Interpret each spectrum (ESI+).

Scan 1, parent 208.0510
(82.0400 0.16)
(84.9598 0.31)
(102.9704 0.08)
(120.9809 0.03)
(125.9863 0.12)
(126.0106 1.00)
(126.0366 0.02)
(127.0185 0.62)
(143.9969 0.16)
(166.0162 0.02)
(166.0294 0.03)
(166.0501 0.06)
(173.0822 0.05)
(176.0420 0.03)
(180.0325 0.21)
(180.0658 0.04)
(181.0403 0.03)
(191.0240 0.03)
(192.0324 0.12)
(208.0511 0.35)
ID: Small ions: 173.0822 C9H9N4+, 82.0400 C3H4N3+. Retention 4.6 min.

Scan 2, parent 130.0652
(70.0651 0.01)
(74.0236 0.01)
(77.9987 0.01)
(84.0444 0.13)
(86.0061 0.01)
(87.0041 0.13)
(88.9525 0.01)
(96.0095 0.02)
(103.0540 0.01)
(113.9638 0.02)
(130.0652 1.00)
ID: Composition C9H8N+; not identified further. Possibly formed in the source. Retention 4.6 min.

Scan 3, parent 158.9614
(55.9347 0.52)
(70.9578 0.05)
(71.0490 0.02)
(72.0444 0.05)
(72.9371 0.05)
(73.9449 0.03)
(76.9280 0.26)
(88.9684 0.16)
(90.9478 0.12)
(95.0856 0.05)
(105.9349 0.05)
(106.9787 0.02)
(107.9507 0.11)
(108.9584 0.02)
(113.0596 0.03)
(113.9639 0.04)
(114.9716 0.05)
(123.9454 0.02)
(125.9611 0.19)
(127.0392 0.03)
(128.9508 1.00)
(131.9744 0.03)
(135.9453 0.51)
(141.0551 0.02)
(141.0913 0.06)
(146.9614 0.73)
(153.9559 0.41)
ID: Likely inorganic or metal-containing ion. Estimated probability 0.80. Retention 4.6 min.

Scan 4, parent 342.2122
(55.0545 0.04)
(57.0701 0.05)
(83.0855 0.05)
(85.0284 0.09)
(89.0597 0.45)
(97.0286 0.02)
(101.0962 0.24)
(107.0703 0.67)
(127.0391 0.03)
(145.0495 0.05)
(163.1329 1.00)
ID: [M+NH4]+ of C14H28O8; probably CCCCOCCOCCOC1OC(CO)C(O)C(O)C1O or a near isomer. Estimated probability 0.74. Retention 4.7 min.
Assigned peaks: 163.1329 = C8H19O3+; 145.0495 = C6H9O4+; 107.0703 = C4H11O3+; 101.0962 = C6H13O+; 89.0597 = C4H9O2+; 85.0284 = C4H5O2+; 83.0855 = C6H11+; 57.0701 = C4H9+; 55.0545 = C4H7+
Structure candidates for C14H28O8 [M+NH4]+, most likely first: CCCCOCCOCCOC1OC(CO)C(O)C(O)C1O 74%; other 26%

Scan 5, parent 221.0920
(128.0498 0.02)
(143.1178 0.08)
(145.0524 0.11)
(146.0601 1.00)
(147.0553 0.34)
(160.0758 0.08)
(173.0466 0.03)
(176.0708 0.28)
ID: Tentatively 2-(1-methoxy-2-oxo-3H-indol-3-yl)acetamide, CON1C(=O)C(CC(N)=O)c2ccccc21 (C11H12N2O3, [M+H]+). Estimated probability 0.56. Retention 4.7 min.
Assigned peaks: 176.0708 = C10H10NO2+; 160.0758 = C10H10NO+; 147.0553 = C8H7N2O+; 146.0601 = C9H8NO+; 145.0524 = C9H7NO+•
Structure candidates for C11H12N2O3 [M+H]+, most likely first: 2-(1-methoxy-2-oxo-3H-indol-3-yl)acetamide, CON1C(=O)C(CC(N)=O)c2ccccc21 56%; other 44%

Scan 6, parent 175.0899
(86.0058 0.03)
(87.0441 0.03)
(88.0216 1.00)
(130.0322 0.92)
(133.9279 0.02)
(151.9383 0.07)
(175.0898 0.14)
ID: Tentatively N,N-dimethylmorpholine-4-carbothioamide, CN(C)C(=S)N1CCOCC1 (C7H14N2OS, [M+H]+). Estimated probability 0.59. Retention 4.7 min.
Assigned peaks: 175.0898 = C7H15N2OS+ (precursor); 130.0322 = C5H8NOS+; 88.0216 = C3H6NS+
Structure candidates for C7H14N2OS [M+H]+, most likely first: N,N-dimethylmorpholine-4-carbothioamide, CN(C)C(=S)N1CCOCC1 59%; other 41%

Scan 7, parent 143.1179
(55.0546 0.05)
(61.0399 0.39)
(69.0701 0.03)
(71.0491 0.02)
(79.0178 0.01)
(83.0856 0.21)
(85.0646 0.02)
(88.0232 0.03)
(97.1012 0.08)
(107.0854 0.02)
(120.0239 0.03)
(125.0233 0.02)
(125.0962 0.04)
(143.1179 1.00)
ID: Ion C7H15N2O+, likely [M+H]+ of C7H14N2O; structure open. Estimated probability 0.90. Retention 4.7 min.
Assigned peaks: 143.1179 = C7H15N2O+ (precursor); 85.0646 = C5H9O+; 83.0856 = C6H11+; 71.0491 = C4H7O+; 69.0701 = C5H9+; 55.0546 = C4H7+
Structure candidates for C7H14N2O [M+H]+, most likely first: cyclohexylurea, NC(=O)NC1CCCCC1 35%; N-cyclohexyl-N-methylnitrous amide, CN(N=O)C1CCCCC1 4%; other 61%

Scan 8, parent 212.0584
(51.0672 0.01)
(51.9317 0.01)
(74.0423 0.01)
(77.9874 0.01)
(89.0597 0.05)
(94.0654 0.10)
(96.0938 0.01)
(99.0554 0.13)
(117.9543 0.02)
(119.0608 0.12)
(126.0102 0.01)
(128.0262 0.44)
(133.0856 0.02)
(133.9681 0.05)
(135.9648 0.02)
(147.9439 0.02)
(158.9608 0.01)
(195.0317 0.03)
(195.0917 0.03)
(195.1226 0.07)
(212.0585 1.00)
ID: Ranked ion formulas (unconfirmed): C9H11ClN3O+ (score 0.71, explains 49%); C8H11N3O2P+ (score 0.09, explains 55%). Top candidate: [M+H]+ of C9H10ClN3O. Under C9H11ClN3O+: peaks explained: 195.0317 C9H8ClN2O+, 128.0262 C6H7ClN+, 119.0608 C7H7N2+, 99.0554 C4H7N2O+, 94.0654 C6H8N+. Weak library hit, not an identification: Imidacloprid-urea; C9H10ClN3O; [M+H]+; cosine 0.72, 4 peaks. Retention 4.8 min.

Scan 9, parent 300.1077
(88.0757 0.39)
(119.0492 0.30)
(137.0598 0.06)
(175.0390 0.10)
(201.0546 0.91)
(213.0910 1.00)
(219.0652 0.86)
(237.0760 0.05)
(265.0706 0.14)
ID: Best ion formula, uncertain: C13H18NO7+. Estimated probability 0.82. Retention 4.8 min.
Assigned peaks: 265.0706 = C13H13O6+; 237.0760 = C12H13O5+; 219.0652 = C12H11O4+; 201.0546 = C12H9O3+; 175.0390 = C10H7O3+; 137.0598 = C8H9O2+; 119.0492 = C8H7O+

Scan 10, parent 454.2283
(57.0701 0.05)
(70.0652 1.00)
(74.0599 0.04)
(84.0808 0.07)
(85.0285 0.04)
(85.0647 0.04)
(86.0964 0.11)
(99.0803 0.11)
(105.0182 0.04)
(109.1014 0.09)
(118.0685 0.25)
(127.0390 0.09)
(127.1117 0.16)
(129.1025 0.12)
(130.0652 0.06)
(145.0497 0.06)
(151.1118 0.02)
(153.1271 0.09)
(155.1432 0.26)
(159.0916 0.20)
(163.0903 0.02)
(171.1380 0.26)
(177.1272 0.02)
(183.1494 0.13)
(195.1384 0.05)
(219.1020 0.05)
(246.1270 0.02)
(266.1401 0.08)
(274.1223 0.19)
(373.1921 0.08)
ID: Small ions: 171.1380 C10H19O2+, 159.0916 C10H11N2+, 155.1432 C10H19O+, 153.1271 C10H17O+, 145.0497 C6H9O4+, 130.0652 C9H8N+, 129.1025 C6H13N2O+, 127.1117 C8H15O+, 127.0390 C6H7O3+, 109.1014 C8H13+, 99.0803 C6H11O+, 86.0964 C5H12N+, 84.0808 C5H10N+, 70.0652 C4H8N+. Retention 4.8 min.

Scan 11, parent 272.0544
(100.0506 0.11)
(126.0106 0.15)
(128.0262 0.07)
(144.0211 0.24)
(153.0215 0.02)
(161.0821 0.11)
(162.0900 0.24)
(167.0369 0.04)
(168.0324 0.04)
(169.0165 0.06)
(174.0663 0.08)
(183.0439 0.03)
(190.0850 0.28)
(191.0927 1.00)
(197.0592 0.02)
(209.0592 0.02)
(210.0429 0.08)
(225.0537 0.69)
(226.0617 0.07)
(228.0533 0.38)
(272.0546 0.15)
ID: [M+H]+ of C9H10ClN5O3; a weak lead is O=[N+]([O-])N=C1NOCCN1Cc1ccc(Cl)nc1 or something close to it. Estimated probability 0.51. Retention 4.8 min.
Assigned peaks: 272.0546 = C9H11ClN5O3+ (precursor); 191.0927 = C9H11N4O+; 190.0850 = C9H10N4O+•; 174.0663 = C9H8N3O+; 169.0165 = C7H6ClN2O+; 162.0900 = C8H10N4+•; 161.0821 = C8H9N4+; 144.0211 = C6H7ClNO+; 128.0262 = C6H7ClN+; 126.0106 = C6H5ClN+; 100.0506 = C3H6N3O+
Structure candidates for C9H10ClN5O3 [M+H]+, most likely first: O=[N+]([O-])NC1=NCC(O)N1Cc1ccc(Cl)nc1 25%; O=[N+]([O-])N=C1NCOCN1Cc1ccc(Cl)nc1 8%; O=[N+]([O-])N=C1NCOC(Cc2ccc(Cl)nc2)N1 6%; O=[N+]([O-])N=C1NOCCN1Cc1ccc(Cl)nc1 4%; other 57%

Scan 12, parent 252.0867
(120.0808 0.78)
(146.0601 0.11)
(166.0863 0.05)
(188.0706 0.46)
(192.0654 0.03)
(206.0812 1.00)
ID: Likely n-carboxyacetyl-d-phenylalanine, O=C(O)CC(=O)NC(Cc1ccccc1)C(=O)O (C12H13NO5, [M+H]+). Likely class: Carboxylic acids and derivatives. Estimated probability 0.75. Retention 4.9 min.
Assigned peaks: 206.0812 = C11H12NO3+; 188.0706 = C11H10NO2+; 166.0863 = C9H12NO2+ from *NC(Cc1ccccc1)C(=O)O; 146.0601 = C9H8NO+; 120.0808 = C8H10N+ phenylalanine immonium
Structure candidates for C12H13NO5 [M+H]+, most likely first: n-carboxyacetyl-d-phenylalanine, O=C(O)CC(=O)NC(Cc1ccccc1)C(=O)O 75%; other 25%

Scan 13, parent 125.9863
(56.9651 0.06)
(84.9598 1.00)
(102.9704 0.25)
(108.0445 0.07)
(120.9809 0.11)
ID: Likely calcium adduct ion: CaC3H4NO2+. Estimated probability 0.65. Retention 4.9 min.

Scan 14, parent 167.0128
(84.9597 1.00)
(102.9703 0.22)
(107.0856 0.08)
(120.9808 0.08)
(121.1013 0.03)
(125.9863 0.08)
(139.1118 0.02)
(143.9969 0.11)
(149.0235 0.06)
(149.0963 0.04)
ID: Likely inorganic or metal-containing ion. Estimated probability 0.80. Retention 4.9 min.

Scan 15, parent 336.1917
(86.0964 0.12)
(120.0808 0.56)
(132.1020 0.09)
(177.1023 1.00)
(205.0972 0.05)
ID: Ion C17H26N3O4+, likely [M+H]+ of C17H25N3O4; structure open. Estimated probability 1.00. Retention 4.9 min.
Assigned peaks: 205.0972 = C11H13N2O2+; 177.1023 = C10H13N2O+; 132.1020 = C6H14NO2+; 120.0808 = C8H10N+; 86.0964 = C5H12N+
Structure candidates for C17H25N3O4 [M+H]+, most likely first: Gly-Phe-Leu, CC(C)CC(NC(=O)C(Cc1ccccc1)NC(=O)CN)C(=O)O 20%; Gly-Phe-Ile, CCC(C)C(NC(=O)C(Cc1ccccc1)NC(=O)CN)C(=O)O 6%; Phe-Gly-Leu, CC(C)CC(NC(=O)CNC(=O)C(N)Cc1ccccc1)C(=O)O 3%; other 71%

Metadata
Source: Arabidopsis thaliana
Instrument: Q Exactive
Genotype: wild type (Columbia)
Title: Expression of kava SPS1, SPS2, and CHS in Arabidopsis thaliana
Tags: kava, Piper methysticum
